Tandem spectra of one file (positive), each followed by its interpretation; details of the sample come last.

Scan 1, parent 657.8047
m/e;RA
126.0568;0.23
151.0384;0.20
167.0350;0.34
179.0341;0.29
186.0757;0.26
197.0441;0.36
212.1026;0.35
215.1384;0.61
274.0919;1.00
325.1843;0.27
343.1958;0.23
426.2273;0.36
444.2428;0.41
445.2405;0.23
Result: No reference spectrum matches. No formula scored well. Retention 1.7 min.

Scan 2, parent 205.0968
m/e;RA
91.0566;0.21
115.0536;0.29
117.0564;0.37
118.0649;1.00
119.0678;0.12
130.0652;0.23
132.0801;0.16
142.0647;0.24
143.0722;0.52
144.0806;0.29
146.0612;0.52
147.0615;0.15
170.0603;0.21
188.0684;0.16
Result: [M+H]+ of C11H12N2O2, probably Tryptophan, NC(Cc1c[nH]c2ccccc12)C(=O)O. Likely class: Indoles and derivatives. Retention 1.1 min.
Peak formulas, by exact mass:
- m/z 115.0536 C9H7+ loss of C2H6N2O2
- m/z 117.0564 C8H7N+•
- m/z 118.0649 C8H8N+ loss of C3H5NO2
- m/z 130.0652 C9H8N+ indolylmethyl (quinolinium)
- m/z 132.0801 C9H10N+ loss of C2H3NO2
- m/z 142.0647 C10H8N+ loss of CH5NO2
- m/z 143.0722 C10H9N+•
- m/z 144.0806 C10H10N+ loss of CH3NO2
- m/z 170.0603 C11H8NO+ loss of H2O + NH3
Possible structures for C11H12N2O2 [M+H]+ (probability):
- Tryptophan, NC(Cc1c[nH]c2ccccc12)C(=O)O 71%
- not listed 29%

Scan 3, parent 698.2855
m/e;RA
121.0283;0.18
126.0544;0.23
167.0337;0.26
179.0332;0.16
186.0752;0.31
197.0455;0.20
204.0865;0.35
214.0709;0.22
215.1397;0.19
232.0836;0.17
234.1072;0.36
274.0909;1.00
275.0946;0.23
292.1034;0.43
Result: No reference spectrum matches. No formula scored well. Retention 1.0 min.

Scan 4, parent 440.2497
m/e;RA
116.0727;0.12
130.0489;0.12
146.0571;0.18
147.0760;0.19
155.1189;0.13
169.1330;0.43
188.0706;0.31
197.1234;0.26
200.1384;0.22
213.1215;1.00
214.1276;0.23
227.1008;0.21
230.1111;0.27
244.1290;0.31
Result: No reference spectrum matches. No formula scored well. Fragments with one fitting formula: 147.0760 C5H11N2O3+, 130.0489 C5H8NO3+. Retention 1.4 min.

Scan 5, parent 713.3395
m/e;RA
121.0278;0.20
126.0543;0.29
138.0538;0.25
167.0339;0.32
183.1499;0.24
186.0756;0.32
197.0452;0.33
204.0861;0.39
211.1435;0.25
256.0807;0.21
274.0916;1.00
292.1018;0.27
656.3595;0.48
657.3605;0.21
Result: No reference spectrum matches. No formula scored well. Retention 1.8 min.

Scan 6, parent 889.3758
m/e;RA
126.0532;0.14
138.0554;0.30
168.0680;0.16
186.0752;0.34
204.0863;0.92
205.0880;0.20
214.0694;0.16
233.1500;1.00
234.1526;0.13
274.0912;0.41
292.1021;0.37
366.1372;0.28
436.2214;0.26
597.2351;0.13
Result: Best ion formula, uncertain: C35H61N4O22+. Retention 1.0 min.
Peak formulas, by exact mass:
- m/z 126.0532 C4H6N4O+•
- m/z 138.0554 C7H8NO2+
- m/z 168.0680 C11H8N2+•
- m/z 186.0752 C8H12NO4+
- m/z 204.0863 C8H14NO5+
- m/z 233.1500 C10H21N2O4+
- m/z 274.0912 C11H16NO7+
- m/z 292.1021 C11H18NO8+
- m/z 436.2214 C25H30N3O4+

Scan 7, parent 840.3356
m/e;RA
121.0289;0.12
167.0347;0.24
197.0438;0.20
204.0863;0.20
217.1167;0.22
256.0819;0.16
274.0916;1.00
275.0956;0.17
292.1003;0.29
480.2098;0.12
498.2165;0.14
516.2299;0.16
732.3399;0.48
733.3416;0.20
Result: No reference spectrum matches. No formula scored well. Losses from the precursor: C12H20O10 to 516.2299. Retention 0.7 min.

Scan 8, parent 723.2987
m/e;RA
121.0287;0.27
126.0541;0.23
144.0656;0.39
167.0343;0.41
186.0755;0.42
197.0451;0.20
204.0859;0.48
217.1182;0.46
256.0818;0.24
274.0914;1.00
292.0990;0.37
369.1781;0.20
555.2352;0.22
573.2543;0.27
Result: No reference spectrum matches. No formula scored well. Fragments with one fitting formula: 144.0656 C6H10NO3+. Retention 0.8 min.

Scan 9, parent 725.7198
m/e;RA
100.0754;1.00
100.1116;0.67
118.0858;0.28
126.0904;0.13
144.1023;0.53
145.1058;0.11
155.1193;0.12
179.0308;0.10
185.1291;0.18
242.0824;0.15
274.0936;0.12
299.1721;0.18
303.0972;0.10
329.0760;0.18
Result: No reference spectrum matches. No formula scored well. Fragments with one fitting formula: 144.1023 C7H14NO2+, 118.0858 C5H12NO2+, 100.1116 C6H14N+. Retention 1.7 min.

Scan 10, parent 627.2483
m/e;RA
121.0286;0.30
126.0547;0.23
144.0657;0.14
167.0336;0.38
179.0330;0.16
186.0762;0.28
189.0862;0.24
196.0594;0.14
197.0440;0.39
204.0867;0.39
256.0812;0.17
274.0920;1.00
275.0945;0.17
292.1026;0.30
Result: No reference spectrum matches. No formula scored well. Fragments with one fitting formula: 144.0657 C6H10NO3+. Retention 0.7 min.

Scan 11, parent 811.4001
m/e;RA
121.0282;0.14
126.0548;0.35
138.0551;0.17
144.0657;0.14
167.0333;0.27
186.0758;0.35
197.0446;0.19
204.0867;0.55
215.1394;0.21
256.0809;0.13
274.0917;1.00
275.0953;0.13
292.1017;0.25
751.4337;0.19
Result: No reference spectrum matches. No formula scored well. Fragments with one fitting formula: 144.0657 C6H10NO3+, 138.0551 C7H8NO2+. Retention 1.9 min.

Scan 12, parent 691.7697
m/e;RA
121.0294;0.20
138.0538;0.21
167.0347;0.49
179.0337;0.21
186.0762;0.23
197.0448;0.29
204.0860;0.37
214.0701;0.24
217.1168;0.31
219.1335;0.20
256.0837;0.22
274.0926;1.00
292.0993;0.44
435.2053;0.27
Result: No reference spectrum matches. No formula scored well. Retention 0.8 min.

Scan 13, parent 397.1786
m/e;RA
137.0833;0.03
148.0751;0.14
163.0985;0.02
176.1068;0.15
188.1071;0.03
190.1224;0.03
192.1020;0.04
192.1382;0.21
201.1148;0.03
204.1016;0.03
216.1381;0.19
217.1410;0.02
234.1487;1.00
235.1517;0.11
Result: Best ion formula, uncertain: C19H29N2O5S+. Retention 2.1 min.
Peak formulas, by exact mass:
- m/z 148.0751 C9H10NO+
- m/z 176.1068 C11H14NO+
- m/z 192.1382 C12H18NO+
- m/z 216.1381 C14H18NO+ loss of C5H11NO4S
- m/z 234.1487 C14H20NO2+ loss of C5H9NO3S

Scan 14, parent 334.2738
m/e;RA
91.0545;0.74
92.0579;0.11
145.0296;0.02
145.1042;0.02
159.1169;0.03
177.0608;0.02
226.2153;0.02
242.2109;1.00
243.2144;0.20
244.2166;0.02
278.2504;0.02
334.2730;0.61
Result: Composition C21H36NO2+; not identified further. This scan alone may not settle the call. Retention 2.5 min.
Peak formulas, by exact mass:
- m/z 91.0545 C7H7+
- m/z 242.2109 C14H28NO2+ loss of C7H8
- m/z 334.2730 precursor

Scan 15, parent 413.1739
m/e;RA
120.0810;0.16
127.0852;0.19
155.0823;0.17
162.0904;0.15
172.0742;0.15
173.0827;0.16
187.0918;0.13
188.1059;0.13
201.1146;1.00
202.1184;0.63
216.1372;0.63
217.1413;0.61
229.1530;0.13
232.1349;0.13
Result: Best ion formula, uncertain: C19H29N2O6S+. This scan alone may not settle the call. Retention 2.0 min.
Peak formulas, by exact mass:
- m/z 120.0810 C8H10N+
- m/z 162.0904 C10H12NO+
- m/z 173.0827 C11H11NO+•
- m/z 188.1059 C12H14NO+
- m/z 201.1146 C13H15NO+•
- m/z 216.1372 C14H18NO+ loss of C5H11NO5S
- m/z 229.1530 C11H21N2O3+ loss of C8H8O3S
- m/z 232.1349 C11H22NO2S+ loss of C8H7NO4

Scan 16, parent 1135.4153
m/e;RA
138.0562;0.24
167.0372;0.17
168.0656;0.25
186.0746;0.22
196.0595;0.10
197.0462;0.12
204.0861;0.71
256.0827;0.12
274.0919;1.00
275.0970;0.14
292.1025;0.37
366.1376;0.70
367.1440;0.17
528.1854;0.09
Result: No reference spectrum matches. No formula scored well. Fragments with one fitting formula: 168.0656 C8H10NO3+. Retention 0.9 min.

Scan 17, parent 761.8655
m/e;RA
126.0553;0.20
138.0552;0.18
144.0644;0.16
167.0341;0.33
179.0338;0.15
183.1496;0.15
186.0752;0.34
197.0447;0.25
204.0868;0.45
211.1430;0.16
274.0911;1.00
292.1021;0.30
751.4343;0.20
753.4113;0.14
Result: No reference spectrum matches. No formula scored well. Fragments with one fitting formula: 144.0644 C6H10NO3+, 138.0552 C7H8NO2+, 126.0553 C6H8NO2+. Retention 1.8 min.

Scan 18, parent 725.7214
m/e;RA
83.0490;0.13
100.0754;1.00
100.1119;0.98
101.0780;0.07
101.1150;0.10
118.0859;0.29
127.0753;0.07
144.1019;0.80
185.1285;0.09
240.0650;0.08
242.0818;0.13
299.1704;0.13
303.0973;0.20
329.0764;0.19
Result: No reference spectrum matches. No formula scored well. Fragments with one fitting formula: 144.1019 C7H14NO2+, 127.0753 C7H11O2+, 118.0859 C5H12NO2+, 100.1119 C6H14N+. Retention 1.7 min.

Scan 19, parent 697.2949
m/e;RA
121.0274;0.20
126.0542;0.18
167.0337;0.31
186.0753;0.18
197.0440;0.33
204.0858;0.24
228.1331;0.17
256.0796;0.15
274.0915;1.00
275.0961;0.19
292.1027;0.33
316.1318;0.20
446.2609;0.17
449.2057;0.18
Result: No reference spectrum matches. No formula scored well. Retention 1.7 min.

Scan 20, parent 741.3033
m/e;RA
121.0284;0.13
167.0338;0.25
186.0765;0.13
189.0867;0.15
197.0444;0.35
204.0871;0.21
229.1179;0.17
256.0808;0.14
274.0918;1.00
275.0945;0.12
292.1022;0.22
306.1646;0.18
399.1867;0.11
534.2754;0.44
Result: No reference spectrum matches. Formula candidates: C29H49N4O18+ (score 0.56, explains 100%). Top candidate: [M+H]+ of C29H48N4O18. Under C29H49N4O18+: assigned ions: 534.2754 C21H44NO14+, 306.1646 C12H24N3O6+, 292.1022 C11H18NO8+, 274.0918 C11H16NO7+, 256.0808 C11H14NO6+, 229.1179 C10H17N2O4+, 204.0871 C8H14NO5+, 189.0867 C7H13N2O4+, 186.0765 C8H12NO4+, 167.0338 C8H7O4+, 121.0284 C7H5O2+. Retention 1.6 min.

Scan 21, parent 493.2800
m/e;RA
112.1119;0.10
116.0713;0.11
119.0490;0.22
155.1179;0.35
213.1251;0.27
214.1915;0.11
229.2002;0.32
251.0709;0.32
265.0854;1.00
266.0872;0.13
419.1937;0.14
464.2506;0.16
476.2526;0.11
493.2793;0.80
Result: Tentatively O=C1CC2NCCCNCCCCN(CCCN1)C(=O)C1c3c(cccc32)OC1c1ccc(O)cc1 or a related isomer (C28H36N4O4, [M+H]+). Retention 1.9 min.
Peak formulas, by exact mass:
- m/z 112.1119 C7H14N+
- m/z 116.0713 C5H10NO2+
- m/z 119.0490 C8H7O+
- m/z 155.1179 C8H15N2O+
- m/z 213.1251 C13H15N3+•
- m/z 214.1915 C11H24N3O+
- m/z 251.0709 C16H11O3+
- m/z 265.0854 C17H13O3+
- m/z 419.1937 C25H27N2O4+ loss of C3H10N2
- m/z 464.2506 C27H34N3O4+ loss of CH3N
- m/z 476.2526 C28H34N3O4+ loss of NH3
- m/z 493.2793 precursor
Possible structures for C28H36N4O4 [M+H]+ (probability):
- O=C1C2c3cc(ccc3OC2c2ccc(O)cc2)C2CC(O)=NCCCN1CCCCNCCCN2 27%
- O=C1CC2NCCCNCCCCN(CCCN1)C(=O)C=Cc1ccc(O)c(c1)Oc1ccc2cc1 15%
- O=C1CC2NCCCNCCCCN(CCCN1)C(=O)C1c3c(cccc32)OC1c1ccc(O)cc1 14%
- not listed 44%

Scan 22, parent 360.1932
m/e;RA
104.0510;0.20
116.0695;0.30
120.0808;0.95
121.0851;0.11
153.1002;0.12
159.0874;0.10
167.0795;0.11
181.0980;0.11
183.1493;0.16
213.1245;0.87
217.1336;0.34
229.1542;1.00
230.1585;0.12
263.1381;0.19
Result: Likely formula C19H25N3O4 ([M+H]+, ion C19H26N3O4+). Retention 1.9 min.
Peak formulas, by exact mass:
- m/z 116.0695 C5H10NO2+
- m/z 120.0808 C8H10N+
- m/z 183.1493 C10H19N2O+ loss of C9H7NO3
- m/z 213.1245 C13H15N3+•
- m/z 217.1336 C13H17N2O+ loss of C6H9NO3
- m/z 229.1542 C11H21N2O3+ loss of C8H5NO
- m/z 263.1381 C14H19N2O3+ loss of C5H7NO
Possible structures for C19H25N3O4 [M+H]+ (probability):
- Phe-Pro-Pro, NC(Cc1ccccc1)C(=O)N1CCCC1C(=O)N1CCCC1C(=O)O 18%
- Pro-Phe-Pro, O=C(NC(Cc1ccccc1)C(=O)N1CCCC1C(=O)O)C1CCCN1 3%
- not listed 79%

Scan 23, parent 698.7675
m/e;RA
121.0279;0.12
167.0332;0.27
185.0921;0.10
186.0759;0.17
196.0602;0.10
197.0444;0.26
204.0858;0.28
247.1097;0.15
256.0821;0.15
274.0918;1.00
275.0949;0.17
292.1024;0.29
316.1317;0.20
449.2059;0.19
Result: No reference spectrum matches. No formula scored well. Retention 1.7 min.

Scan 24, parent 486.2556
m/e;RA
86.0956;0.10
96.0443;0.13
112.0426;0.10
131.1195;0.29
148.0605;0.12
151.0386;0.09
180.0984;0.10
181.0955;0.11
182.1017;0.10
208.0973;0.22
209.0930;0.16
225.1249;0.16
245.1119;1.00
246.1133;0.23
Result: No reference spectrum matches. No formula scored well. Fragments with one fitting formula: 86.0956 C5H12N+. Retention 1.0 min.

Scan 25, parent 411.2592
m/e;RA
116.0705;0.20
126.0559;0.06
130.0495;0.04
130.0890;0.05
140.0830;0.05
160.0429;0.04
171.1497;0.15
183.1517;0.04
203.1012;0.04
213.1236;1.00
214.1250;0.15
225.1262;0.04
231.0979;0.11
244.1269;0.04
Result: Tentatively CC(C)C(N)C(=O)NC(C(=O)N1CCCC1C(=O)N1CCCC1C(=O)O)C(C)C or a related isomer (C20H34N4O5, [M+H]+). Retention 1.6 min.
Peak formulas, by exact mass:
- m/z 116.0705 C5H10NO2+
- m/z 171.1497 C9H19N2O+
- m/z 203.1012 C8H15N2O4+
- m/z 213.1236 C10H17N2O3+ loss of C10H18N2O2
- m/z 225.1262 C16H17O+ loss of C4H18N4O4
- m/z 231.0979 C9H15N2O5+ loss of C11H20N2
Possible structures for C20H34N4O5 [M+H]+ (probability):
- CC(C)C(N)C(=O)NC(C(=O)N1CCCC1C(=O)N1CCCC1C(=O)O)C(C)C 69%
- not listed 31%

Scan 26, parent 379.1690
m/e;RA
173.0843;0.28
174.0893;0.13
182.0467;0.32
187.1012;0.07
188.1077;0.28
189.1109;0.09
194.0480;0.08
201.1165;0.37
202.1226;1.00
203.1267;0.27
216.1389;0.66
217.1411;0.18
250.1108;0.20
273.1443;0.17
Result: Likely formula C19H26N2O4S ([M+H]+, ion C19H27N2O4S+). This scan alone may not settle the call. Retention 2.4 min.
Peak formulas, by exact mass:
- m/z 188.1077 C12H14NO+ loss of C7H13NO3S
- m/z 194.0480 C6H12NO4S+ loss of C13H15N
- m/z 202.1226 C13H16NO+ loss of C6H11NO3S
- m/z 216.1389 C14H18NO+ loss of C5H9NO3S
- m/z 250.1108 C10H20NO4S+ loss of C9H7N

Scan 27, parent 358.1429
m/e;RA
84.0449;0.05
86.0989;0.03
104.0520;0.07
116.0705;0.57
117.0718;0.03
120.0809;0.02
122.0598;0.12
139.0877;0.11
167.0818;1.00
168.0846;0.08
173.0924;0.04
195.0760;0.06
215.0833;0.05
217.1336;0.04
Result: Likely formula C15H23N3O5S ([M+H]+, ion C15H24N3O5S+). Retention 1.9 min.
Peak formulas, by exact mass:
- m/z 84.0449 C4H6NO+
- m/z 104.0520 C4H10NS+
- m/z 116.0705 C5H10NO2+
- m/z 122.0598 C7H8NO+
- m/z 167.0818 C8H11N2O2+ loss of C7H13NO3S
- m/z 173.0924 C7H13N2O3+ loss of C8H11NO2S
- m/z 195.0760 C9H11N2O3+ loss of C6H13NO2S
- m/z 215.0833 C9H15N2O2S+ loss of C6H9NO3
- m/z 217.1336 C13H17N2O+ loss of C2H7NO4S
Possible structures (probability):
- CSCCC(NC(=O)C1CCC(=O)N1)C(=O)N1CCCC1C(=O)O as [M+H]+ (in silico) 20%
- Glu-Met-Pro, CSCCC(NC(=O)C(N)CCC(=O)O)C(=O)N1CCCC1C(=O)O as [M+H-H2O]+ 4%
- not listed 76%

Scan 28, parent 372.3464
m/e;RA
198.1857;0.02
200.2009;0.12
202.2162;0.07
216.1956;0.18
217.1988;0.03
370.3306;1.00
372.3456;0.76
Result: Likely formula C22H46NO3 ([M]+, ion C22H46NO3+). Retention 2.3 min.

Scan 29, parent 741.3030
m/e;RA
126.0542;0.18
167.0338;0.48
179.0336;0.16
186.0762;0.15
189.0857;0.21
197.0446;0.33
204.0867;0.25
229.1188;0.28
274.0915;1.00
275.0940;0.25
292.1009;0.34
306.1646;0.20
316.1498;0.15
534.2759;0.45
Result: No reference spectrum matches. Formula candidates: C29H49N4O18+ (score 0.11, explains 96%). Retention 1.5 min.

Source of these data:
Source: Mus musculus
MS platform: impact
Study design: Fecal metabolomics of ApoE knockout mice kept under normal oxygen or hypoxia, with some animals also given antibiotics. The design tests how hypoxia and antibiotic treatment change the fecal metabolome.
Material: feces
Genotype: ApoE knockout
Study: ApoE-Knockout Mice Hypoxia Antibiotics
Repository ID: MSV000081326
